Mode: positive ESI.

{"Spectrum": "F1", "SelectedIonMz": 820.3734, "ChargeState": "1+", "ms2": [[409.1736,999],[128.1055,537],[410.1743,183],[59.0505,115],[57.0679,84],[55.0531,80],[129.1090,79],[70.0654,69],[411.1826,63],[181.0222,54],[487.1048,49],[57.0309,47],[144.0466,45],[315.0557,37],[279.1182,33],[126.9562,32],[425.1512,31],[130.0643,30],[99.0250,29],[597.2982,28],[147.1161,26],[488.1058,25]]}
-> Fragments with one fitting formula: 70.0654 C4H8N+, 59.0505 C3H7O+, 55.0531 C4H7+. Eluted at 172 s.

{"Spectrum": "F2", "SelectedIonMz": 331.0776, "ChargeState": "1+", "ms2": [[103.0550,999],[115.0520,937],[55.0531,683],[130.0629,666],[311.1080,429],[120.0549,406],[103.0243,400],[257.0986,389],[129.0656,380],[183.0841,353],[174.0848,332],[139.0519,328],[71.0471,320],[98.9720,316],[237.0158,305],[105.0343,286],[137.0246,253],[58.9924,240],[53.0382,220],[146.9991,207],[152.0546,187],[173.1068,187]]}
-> Fragments with one fitting formula: 55.0531 C4H7+. Eluted at 82 s.

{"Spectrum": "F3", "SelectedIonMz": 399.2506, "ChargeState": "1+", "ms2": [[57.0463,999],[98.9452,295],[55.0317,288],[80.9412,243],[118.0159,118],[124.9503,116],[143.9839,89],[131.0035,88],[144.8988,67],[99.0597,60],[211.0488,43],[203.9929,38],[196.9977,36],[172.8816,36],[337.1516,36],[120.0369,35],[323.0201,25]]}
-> Composition C18H40O7P+; not identified further. A better scan would help confirm this. Much of the strong signal is not assigned to this ion. Eluted at 146 s.

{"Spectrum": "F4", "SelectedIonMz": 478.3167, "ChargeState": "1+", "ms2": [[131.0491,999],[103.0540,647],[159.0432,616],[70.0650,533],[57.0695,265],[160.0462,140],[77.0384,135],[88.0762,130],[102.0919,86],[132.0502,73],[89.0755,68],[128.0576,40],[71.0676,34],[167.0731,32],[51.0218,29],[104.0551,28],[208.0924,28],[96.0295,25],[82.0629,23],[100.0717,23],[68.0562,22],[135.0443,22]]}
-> Fragments with one fitting formula: 103.0540 C8H7+, 88.0762 C4H10NO+, 70.0650 C4H8N+, 57.0695 C4H9+. Often a marker: 70.0650 (proline immonium); isomers are possible. Eluted at 127 s.

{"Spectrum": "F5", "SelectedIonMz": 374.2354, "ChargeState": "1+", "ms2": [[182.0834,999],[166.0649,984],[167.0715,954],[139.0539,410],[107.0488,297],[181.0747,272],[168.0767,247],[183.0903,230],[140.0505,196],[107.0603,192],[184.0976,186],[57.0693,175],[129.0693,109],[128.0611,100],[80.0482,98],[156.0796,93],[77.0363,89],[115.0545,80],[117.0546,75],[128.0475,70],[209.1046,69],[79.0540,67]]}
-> Fragments with one fitting formula: 115.0545 C9H7+, 57.0693 C4H9+. Eluted at 119 s.

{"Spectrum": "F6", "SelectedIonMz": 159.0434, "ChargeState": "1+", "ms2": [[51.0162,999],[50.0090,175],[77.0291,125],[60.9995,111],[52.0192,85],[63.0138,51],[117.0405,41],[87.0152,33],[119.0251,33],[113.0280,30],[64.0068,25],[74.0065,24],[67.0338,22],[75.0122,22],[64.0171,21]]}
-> Composition C10H7O2+; not identified further. A better scan would help confirm this. Much of the strong signal is not assigned to this ion. Eluted at 65 s.

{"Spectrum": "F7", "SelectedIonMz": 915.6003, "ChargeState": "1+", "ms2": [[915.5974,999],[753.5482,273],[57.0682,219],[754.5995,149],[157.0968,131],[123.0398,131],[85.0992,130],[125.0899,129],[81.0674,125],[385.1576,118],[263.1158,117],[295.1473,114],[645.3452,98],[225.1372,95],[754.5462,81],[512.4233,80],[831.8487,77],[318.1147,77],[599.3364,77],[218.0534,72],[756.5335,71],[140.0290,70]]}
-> Neutral losses: C6H10O5 to 753.5482. Fragments with one fitting formula: 57.0682 C4H9+. Eluted at 194 s.

{"Spectrum": "F8", "SelectedIonMz": 955.7562, "ChargeState": "1+", "ms2": [[657.4994,999,"C39H70NaO6+"],[55.0535,914,"C4H7+"],[81.0695,844,"C6H9+"],[57.0700,806,"C4H9+"],[69.0690,672,"C5H9+"],[658.5076,650],[97.1004,540,"C7H13+"],[83.0839,485,"C6H11+"],[321.2361,436,"C18H34NaO3+"],[95.0836,435],[67.0535,397,"C5H7+"],[121.0995,365],[79.0556,337,"C6H7+"],[119.0869,308],[659.5070,279],[71.0840,257,"C5H11+"],[109.1010,245,"C8H13+"],[123.1158,220,"C9H15+"],[322.2377,213],[105.0724,193],[141.1288,192],[97.0624,183,"C4H10NaO+"]]}
-> C57H104NaO9+; most likely C57H104O9 as [M+Na]+. No structure assigned. Likely class: Glycerolipids. A better scan would help confirm this. Confidence 0.75. Eluted at 211 s.

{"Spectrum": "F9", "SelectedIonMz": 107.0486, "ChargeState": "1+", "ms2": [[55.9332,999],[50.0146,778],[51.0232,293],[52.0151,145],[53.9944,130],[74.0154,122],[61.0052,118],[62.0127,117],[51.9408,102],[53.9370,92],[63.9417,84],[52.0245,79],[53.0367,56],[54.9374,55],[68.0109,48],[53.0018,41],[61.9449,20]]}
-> Composition C7H7O+; not identified further. A better scan would help confirm this. Much of the strong signal is not assigned to this ion. Eluted at 54 s.

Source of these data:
Organism or sample type: Antarctic bacteria
Mass spectrometer: Agilent QTOF
Medium: IMA
Treatment: lipopolysaccharide (LPS)
Title: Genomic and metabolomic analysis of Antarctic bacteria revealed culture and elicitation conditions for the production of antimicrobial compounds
Keywords: Metabolome, Antarctic, Bacteria
Accession: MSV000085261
